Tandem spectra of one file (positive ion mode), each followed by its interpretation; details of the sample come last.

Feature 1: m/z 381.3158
89.059 14
133.086 20
135.077 12
147.114 12
149.132 28
159.114 19
161.130 23
163.146 69 C12H19+
175.146 86 C13H19+
177.111 13
195.122 32
203.178 11
205.156 23
219.173 11 C15H23O+
231.173 16 C16H23O+
363.306 70 C27H39+ (loss of H2O)
364.309 28
381.311 100 C27H41O+ (precursor)
-> Ion formula probably C27H41O+. tR 8.6 min.

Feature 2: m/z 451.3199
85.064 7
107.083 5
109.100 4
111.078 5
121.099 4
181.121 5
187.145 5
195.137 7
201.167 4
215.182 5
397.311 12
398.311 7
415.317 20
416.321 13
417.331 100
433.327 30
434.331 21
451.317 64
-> The ion is C30H43O3+. Another ion of the same compound would help confirm this. Much of the strong signal is not assigned to this ion. tR 8.6 min.

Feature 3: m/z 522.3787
95.085 35 C7H11+
107.084 22 C8H11+
109.101 20 C8H13+
125.095 23 C8H13O+
135.116 22 C10H15+
159.113 31
173.131 22 C13H17+
175.149 23 C13H19+
201.163 22 C15H21+
205.154 20
455.348 28
469.329 42 C30H45O4+ (loss of 2 H2O + NH3)
471.335 30
486.366 20
487.335 100
504.361 26 C30H50NO5+ (loss of H2O)
505.345 66
522.375 57 C30H52NO6+ (precursor)
-> Ion formula probably C30H52NO6+. tR 8.7 min.

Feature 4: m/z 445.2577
107.084 2
109.099 2
121.100 2
149.132 7
193.047 4
233.078 3
283.167 4
301.174 2
311.161 7 C20H23O3+
329.172 100 C20H25O4+
330.175 16
347.182 11 C20H27O5+ (loss of C6H10O)
348.186 2
411.293 3
411.310 3
427.319 3
429.298 3
429.331 4
-> Ion C26H37O6+, likely [M+H]+ of C26H36O6; structure open. Class: Prenol lipids. A better scan would help confirm this. tR 8.7 min.

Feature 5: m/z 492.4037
109.100 34 C8H13+
135.115 13 C10H15+
161.131 13
175.146 22 C13H19+
205.157 33 C14H21O+
217.194 18
315.265 20 C22H35O+
341.281 47
359.291 60 C24H39O2+
381.313 13 C27H41O+
423.359 100
424.361 18
439.353 29 C30H47O2+ (loss of 2 H2O + NH3)
440.358 18
457.363 65 C30H49O3+ (loss of H2O + NH3)
458.365 15
475.372 20 C30H51O4+ (loss of NH3)
492.397 14
-> The ion is C30H54NO4+. tR 8.7 min.

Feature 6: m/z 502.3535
81.045 11
109.099 19 C8H13+
137.132 11
147.114 13
149.130 14
435.324 16
439.307 11
449.302 19 C30H41O3+ (loss of 2 H2O + NH3)
451.317 12
453.332 45
467.312 84 C30H43O4+ (loss of H2O + NH3)
468.312 13
468.323 16
483.346 15
484.342 10 C30H46NO4+ (loss of H2O)
485.322 100 C30H45O5+ (loss of NH3)
486.326 20
502.350 70 C30H48NO5+ (precursor)
-> Ion formula probably C30H48NO5+. A better scan would help confirm this. tR 8.8 min.

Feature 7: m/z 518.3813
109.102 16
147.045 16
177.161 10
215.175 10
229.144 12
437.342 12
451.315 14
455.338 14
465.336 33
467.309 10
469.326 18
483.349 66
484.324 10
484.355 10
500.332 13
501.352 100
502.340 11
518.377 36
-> Mass differences fit NH3 to 501.352. Low-mass fragments fit 109.102 C8H13+. tR 8.8 min.

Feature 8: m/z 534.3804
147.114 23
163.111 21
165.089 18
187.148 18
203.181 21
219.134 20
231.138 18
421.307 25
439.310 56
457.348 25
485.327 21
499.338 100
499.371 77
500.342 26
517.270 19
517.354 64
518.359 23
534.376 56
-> Mass differences fit NH3 to 517.354, H2O + NH3 to 499.338. tR 8.8 min.

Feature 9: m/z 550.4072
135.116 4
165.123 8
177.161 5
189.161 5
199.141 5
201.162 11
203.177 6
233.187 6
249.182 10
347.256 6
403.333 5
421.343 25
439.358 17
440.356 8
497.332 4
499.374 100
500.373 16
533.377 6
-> The ion is C32H56NO6+. A better scan would help confirm this. tR 8.9 min.

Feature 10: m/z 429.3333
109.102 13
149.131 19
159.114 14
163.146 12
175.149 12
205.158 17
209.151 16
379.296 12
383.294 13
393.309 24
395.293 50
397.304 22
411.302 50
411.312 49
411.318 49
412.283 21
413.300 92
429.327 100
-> Mass differences fit CH4O to 397.304, 2 H2O to 393.309, C2H6O to 383.294. Low-mass fragments fit 109.102 C8H13+. tR 8.9 min.

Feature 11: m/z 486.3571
149.130 4
187.144 5
201.161 6 C15H21+
203.141 48 C14H19O+
204.143 5
217.155 7
223.167 22 C14H23O2+
229.155 13
247.165 5
423.321 5 C29H43O2+ (loss of CH5NO2)
433.307 19 C30H41O2+ (loss of 2 H2O + NH3)
451.317 56 C30H43O3+ (loss of H2O + NH3)
452.322 8
453.326 6
468.315 8
469.329 100 C30H45O4+ (loss of NH3)
470.330 15
486.351 22
-> Ion formula probably C30H48NO4+. tR 8.9 min.

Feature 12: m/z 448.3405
135.116 6 C10H15+
149.130 5
163.153 6
177.161 6
189.162 9
191.179 6
203.178 5
207.172 7 C14H23O+
385.309 7 C26H41O2+ (loss of CH5NO2)
395.290 24 C27H39O2+ (loss of 2 H2O + NH3)
396.294 8
397.308 6
413.303 89 C27H41O3+ (loss of H2O + NH3)
414.308 14
430.334 12 C27H44NO3+ (loss of H2O)
431.311 100 C27H43O4+ (loss of NH3)
432.315 17
448.339 31 C27H46NO4+ (precursor)
-> Ion C27H46NO4+, likely [M+NH4]+ of C27H42O4; structure open. tR 9.0 min.

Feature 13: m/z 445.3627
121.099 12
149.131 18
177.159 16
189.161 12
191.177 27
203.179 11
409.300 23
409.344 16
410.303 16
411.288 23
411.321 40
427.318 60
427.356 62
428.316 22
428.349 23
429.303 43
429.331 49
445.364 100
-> Mass differences fit 2 H2O to 409.344. tR 9.0 min.

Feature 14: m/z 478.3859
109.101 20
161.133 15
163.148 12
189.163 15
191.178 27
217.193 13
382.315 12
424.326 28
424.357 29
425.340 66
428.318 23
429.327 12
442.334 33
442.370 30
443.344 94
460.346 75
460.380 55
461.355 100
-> The ion is C29H52NO4+. A better scan would help confirm this. tR 9.0 min.

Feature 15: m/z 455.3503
109.100 4 C8H13+
121.100 3
147.114 3
161.131 4
165.125 4 C11H17O+
175.146 3 C13H19+
201.161 4 C15H21+
203.141 5 C14H19O+
205.158 7 C14H21O+
215.179 3 C16H23+
231.172 3 C16H23O+
395.292 3 C27H39O2+ (loss of C3H8O)
397.307 7 C27H41O2+ (loss of C3H6O)
419.326 8 C30H43O+ (loss of 2 H2O)
437.337 38 C30H45O2+ (loss of H2O)
438.339 10
439.318 6 C29H43O3+ (loss of CH4)
455.347 100 C30H47O3+ (precursor)
-> Ion C30H47O3+, likely [M+H]+ of C30H46O3; structure open. tR 9.0 min.

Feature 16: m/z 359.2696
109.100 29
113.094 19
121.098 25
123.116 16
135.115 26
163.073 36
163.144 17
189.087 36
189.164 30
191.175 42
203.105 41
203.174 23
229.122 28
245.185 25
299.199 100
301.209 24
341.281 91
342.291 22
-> No annotation. tR 9.1 min.

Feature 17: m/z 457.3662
109.099 19 C8H13+
125.095 14 C8H13O+
135.115 12 C10H15+
159.116 12 C12H15+
165.126 29 C11H17O+
189.162 15
201.162 13 C15H21+
205.156 17 C14H21O+
207.171 12
215.177 24 C16H23+
233.188 18 C16H25O+
421.341 62 C30H45O+ (loss of 2 H2O)
422.346 19
423.322 19 C29H43O2+ (loss of CH6O)
439.353 100 C30H47O2+ (loss of H2O)
440.357 26
441.334 20 C29H45O3+ (loss of CH4)
457.361 78
-> Ion C30H49O3+, likely [M+H]+ of C30H48O3; structure open. tR 9.1 min.

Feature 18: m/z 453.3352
109.099 6 C8H13+
133.101 3
135.117 3 C10H15+
173.131 3 C13H17+
175.145 3
177.127 6 C12H17O+
187.147 4 C14H19+
201.162 3 C15H21+
203.141 4 C14H19O+
205.153 4
215.142 3 C15H19O+
227.175 3
417.309 5 C30H41O+ (loss of 2 H2O)
419.327 3
435.320 27 C30H43O2+ (loss of H2O)
436.323 6
437.338 10
453.332 100 C30H45O3+ (precursor)
-> Ion formula probably C30H45O3+. tR 9.1 min.

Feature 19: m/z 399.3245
85.064 9 C5H9O+
111.081 13 C7H11O+
119.085 10 C9H11+
121.099 10
123.114 8
133.100 9
135.116 10 C10H15+
147.116 10 C11H15+
149.131 37
161.130 34
163.146 13 C12H19+
175.145 32
179.139 9
189.161 8
205.157 53 C14H21O+
245.076 11
381.310 46
399.322 100 C27H43O2+ (precursor)
-> Ion C27H43O2+, likely [M+H]+ of C27H42O2; structure open. tR 9.1 min.

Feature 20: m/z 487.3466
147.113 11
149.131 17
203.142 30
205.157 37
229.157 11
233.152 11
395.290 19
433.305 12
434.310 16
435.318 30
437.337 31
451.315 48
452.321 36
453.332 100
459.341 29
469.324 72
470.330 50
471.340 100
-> The ion is C30H47O5+. Much of the strong signal is not assigned to this ion. tR 9.1 min.

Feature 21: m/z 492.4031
109.100 22 C8H13+
147.115 25 C11H15+
149.130 26
161.130 39
163.145 27
175.146 58 C13H19+
177.162 22
189.162 26
205.156 50 C14H21O+
217.190 25
219.172 20 C15H23O+
381.310 33
423.359 25
439.350 36
441.366 24
457.363 100 C30H49O3+ (loss of H2O + NH3)
475.372 62 C30H51O4+ (loss of NH3)
492.401 24 C30H54NO4+ (precursor)
-> Ion formula probably C30H54NO4+. A better scan would help confirm this. tR 9.1 min.

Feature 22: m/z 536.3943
107.084 48 C8H11+
109.100 81 C8H13+
119.083 48 C9H11+
133.099 77
145.098 54
147.115 58 C11H15+
149.131 48
159.117 79 C12H15+
161.131 100
171.114 50
173.131 97 C13H17+
175.148 90 C13H19+
187.146 51 C14H19+
189.162 57
201.158 47
467.349 46
471.340 61 C30H47O4+ (loss of CH7NO2)
501.355 83 C31H49O5+ (loss of H2O + NH3)
-> Ion formula probably C31H54NO6+. tR 9.1 min.

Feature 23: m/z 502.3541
95.082 11
135.115 11 C10H15+
189.161 9
205.158 9 C14H21O+
221.152 12 C14H21O2+
425.305 13 C28H41O3+ (loss of C2H7NO2)
439.313 16
449.313 17
451.308 11
453.298 10 C29H41O4+ (loss of CH7NO)
467.315 67 C30H43O4+ (loss of H2O + NH3)
468.314 12 C29H42NO4+ (loss of CH6O)
469.328 11
483.339 11
484.345 9 C30H46NO4+ (loss of H2O)
485.324 100 C30H45O5+ (loss of NH3)
486.328 22
502.351 67 C30H48NO5+ (precursor)
-> Ion formula probably C30H48NO5+. tR 9.2 min.

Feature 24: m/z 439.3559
109.100 9 C8H13+
123.115 9 C9H15+
135.117 7 C10H15+
147.115 8 C11H15+
159.115 8 C12H15+
161.130 7
167.104 8
175.146 7 C13H19+
177.160 7
187.145 7
189.162 20
201.163 8 C15H21+
203.178 11
215.177 8 C16H23+
233.187 6
381.309 7
421.341 20 C30H45O+ (loss of H2O)
439.351 100 C30H47O2+ (precursor)
-> The ion is C30H47O2+. A better scan would help confirm this. tR 9.2 min.

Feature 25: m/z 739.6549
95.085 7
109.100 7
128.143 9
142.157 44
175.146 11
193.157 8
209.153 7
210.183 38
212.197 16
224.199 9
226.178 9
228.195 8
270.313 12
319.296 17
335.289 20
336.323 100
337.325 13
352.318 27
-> Low-mass fragments fit 142.157 C9H20N+, 128.143 C8H18N+. tR 9.3 min.

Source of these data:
Organism or sample type: Euphorbia platyclada
Instrument: Maxis II q-TOF
Preparation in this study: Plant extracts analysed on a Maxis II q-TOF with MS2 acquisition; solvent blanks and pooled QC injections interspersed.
Dataset: Various plant parts
MassIVE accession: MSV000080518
